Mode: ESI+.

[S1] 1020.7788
strong (25-100%) at m/z 115.112 [C7H15O+],117.091 [C6H13O2+],173.154 [C10H21O2+].
weak (0-25%) at m/z 89.060 [C4H9O2+],97.102 [C7H13+],99.080 [C6H11O+],101.096 [C6H13O+],115.075 [C6H11O2+],175.133 [C9H19O3+],231.195 [C13H27O3+].
Interpretation: Tentative composition C52H110NO17+. (p = 0.64). RT 8.2 min.
Chance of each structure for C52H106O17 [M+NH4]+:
CCCCOCC(C)OCC(C)OCC(C)OCC(C)OCC(C)OCC(C)OCC(C)OCC(C)OCC(C)OCC(C)OCC(C)OCC(C)OCC(C)OCC(C)OCC(C)OCC(C)O (0.48)
none of these (0.52)

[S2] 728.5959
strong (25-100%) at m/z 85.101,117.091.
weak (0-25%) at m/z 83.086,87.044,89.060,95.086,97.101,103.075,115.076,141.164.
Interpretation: Tentative formulas, best first: C42H83NO6P+ (100% of fragment height). Assuming C42H83NO6P+: fragment formulas: 141.164 C10H21+, 117.091 C6H13O2+, 115.076 C6H11O2+, 103.075 C5H11O2+, 97.101 C7H13+, 95.086 C7H11+, 87.044 C4H7O2+, 85.101 C6H13+, 83.086 C6H11+. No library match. RT 8.1 min.

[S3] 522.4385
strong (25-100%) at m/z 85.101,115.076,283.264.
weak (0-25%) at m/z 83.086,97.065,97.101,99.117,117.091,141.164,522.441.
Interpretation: Tentative formulas, best first: C28H60NO7+ (94% of fragment height). The first would be C28H56O7 as [M+NH4]+. Assuming C28H60NO7+: fragment formulas: 283.264 C18H35O2+, 141.164 C10H21+, 117.091 C6H13O2+, 115.076 C6H11O2+, 99.117 C7H15+, 97.101 C7H13+, 97.065 C6H9O+, 85.101 C6H13+, 83.086 C6H11+. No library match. RT 7.9 min.

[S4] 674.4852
strong (25-100%) at m/z 83.086 [C6H11+],97.101 [C7H13+],111.081 [C7H11O+],125.096 [C8H13O+],175.097 [C8H15O4+],189.112 [C9H17O4+],213.112 [C11H17O4+],227.128 [C12H19O4+],383.207,401.217 [C20H33O8+].
Interpretation: Tentative composition C36H68NO10+. RT 8.0 min.

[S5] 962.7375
strong (25-100%) at m/z 115.112 [C7H15O+],117.091 [C6H13O2+],173.154 [C10H21O2+].
weak (0-25%) at m/z 87.044 [C4H7O2+],89.060 [C4H9O2+],101.096 [C6H13O+],115.076 [C6H11O2+],175.133 [C9H19O3+],231.196 [C13H27O3+],447.349 [C28H47O4+].
Interpretation: Tentative composition C49H104NO16+. (p = 0.50). RT 8.0 min.
Chance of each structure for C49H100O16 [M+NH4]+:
CCCCOCC(C)OCC(C)OCC(C)OCC(C)OCC(C)OCC(C)OCC(C)OCC(C)OCC(C)OCC(C)OCC(C)OCC(C)OCC(C)OCC(C)OCC(C)O (in silico) (0.13)
none of these (0.87)

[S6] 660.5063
strong (25-100%) at m/z 97.101 [C7H13+],125.096 [C8H13O+],189.112 [C9H17O4+],227.128 [C12H19O4+],313.274 [C19H37O3+],369.228,387.238 [C20H35O7+],455.374 [C27H51O5+],483.368 [C28H51O6+],625.468 [C36H65O8+].
Interpretation: Tentative composition C36H70NO9+. RT 8.2 min.

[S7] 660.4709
strong (25-100%) at m/z 83.086 [C6H11+],125.096 [C8H13O+],143.071 [C7H11O3+],199.097 [C10H15O4+],213.112 [C11H17O4+],227.128 [C12H19O4+],369.191,387.202 [C19H31O8+],483.368 [C28H51O6+],625.431 [C35H61O9+].
Interpretation: Tentative composition C35H66NO10+. RT 7.9 min.

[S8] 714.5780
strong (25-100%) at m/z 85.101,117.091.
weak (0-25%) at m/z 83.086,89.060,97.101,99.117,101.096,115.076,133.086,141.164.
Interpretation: Low-mass fragments fit 141.164 C10H21+, 117.091 C6H13O2+, 115.076 C6H11O2+, 101.096 C6H13O+, 99.117 C7H15+, 97.101 C7H13+, 89.060 C4H9O2+, 85.101 C6H13+, 83.086 C6H11+. Tentative formulas, best first: C41H81NO6P+ (100% of fragment height). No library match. RT 7.9 min.

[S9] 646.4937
strong (25-100%) at m/z 83.086 [C6H11+],97.101 [C7H13+],111.081 [C7H11O+],125.096 [C8H13O+],175.097 [C8H15O4+],213.112 [C11H17O4+],313.274 [C19H37O3+],355.212 [C19H31O6+],469.352 [C27H49O6+],611.452 [C35H63O8+].
Interpretation: Tentative composition C35H68NO9+. RT 8.1 min.

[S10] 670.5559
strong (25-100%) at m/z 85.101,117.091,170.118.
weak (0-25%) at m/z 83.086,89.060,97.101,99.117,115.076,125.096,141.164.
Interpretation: Low-mass fragments fit 170.118 C9H16NO2+, 141.164 C10H21+, 125.096 C8H13O+, 117.091 C6H13O2+, 115.076 C6H11O2+, 99.117 C7H15+, 97.101 C7H13+, 89.060 C4H9O2+, 85.101 C6H13+, 83.086 C6H11+. Tentative formulas, best first: C39H77NO5P+ (100% of fragment height). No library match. RT 7.9 min.

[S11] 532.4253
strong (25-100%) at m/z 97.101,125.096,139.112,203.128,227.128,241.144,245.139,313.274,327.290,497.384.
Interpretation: Low-mass fragments fit 139.112 C9H15O+, 125.096 C8H13O+, 97.101 C7H13+. Formula: undetermined. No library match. RT 7.9 min.

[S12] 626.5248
strong (25-100%) at m/z 85.101 [C6H13+],117.091 [C6H13O2+],313.301.
weak (0-25%) at m/z 83.086 [C6H11+],97.101 [C7H13+],99.117 [C7H15+],103.076 [C5H11O2+],141.164 [C10H21+],311.295 [C20H39O2+],312.298.
Interpretation: Tentative composition C33H72NO9+. (p = 0.54). RT 8.0 min.
Chance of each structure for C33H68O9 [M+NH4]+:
CCCCCCCCCCOCC(C)OCC(C)OCC(C)OCC(C)OCC(C)OCC(C)OCCOCCOC (in silico) (0.08)
CCCCCCCCCCOCC(C)OCC(C)OCC(C)OCC(C)OCC(C)OCC(C)OCC(C)OCCO (in silico) (0.04)
none of these (0.88)

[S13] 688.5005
strong (25-100%) at m/z 97.101 [C7H13+],125.096 [C8H13O+],189.112 [C9H17O4+],227.128 [C12H19O4+],397.223,415.233 [C21H35O8+],483.369 [C28H51O6+].
weak (0-25%) at m/z 83.086 [C6H11+],171.102 [C9H15O3+],653.464 [C37H65O9+].
Interpretation: Tentative composition C37H70NO10+. RT 8.1 min.

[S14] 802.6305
strong (25-100%) at m/z 85.101 [C6H13+],89.060 [C4H9O2+],117.091 [C6H13O2+],133.086.
weak (0-25%) at m/z 83.086 [C6H11+],87.044 [C4H7O2+],95.086 [C7H11+],99.117 [C7H15+],101.060 [C5H9O2+],141.164 [C10H21+].
Interpretation: Ion C41H88NO13+, likely [M+NH4]+ of C41H84O13; structure open. (p = 0.86). RT 7.9 min.
Chance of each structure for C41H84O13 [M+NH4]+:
CCCCCCCCCCOCC(C)OCC(C)OCC(C)OCC(C)OCC(C)OCC(C)OCC(C)OCCOCCOCCOCCOCCO (in silico) (0.19)
none of these (0.81)

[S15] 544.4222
strong (25-100%) at m/z 97.101 [C7H13+],125.096 [C8H13O+],189.112 [C9H17O4+],227.128 [C12H19O4+],245.139 [C12H21O5+],339.290 [C21H39O3+],509.384 [C30H53O6+].
weak (0-25%) at m/z 81.070 [C6H9+],83.086 [C6H11+],107.086 [C8H11+].
Interpretation: Tentative composition C30H58NO7+. RT 7.8 min.

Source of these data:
Source given for the study: Homo sapiens
Mass spectrometer: Q Exactive
Material: surface swab
Extract: ethanol
Setting: house
Title: Homechem LCMS data
Keywords: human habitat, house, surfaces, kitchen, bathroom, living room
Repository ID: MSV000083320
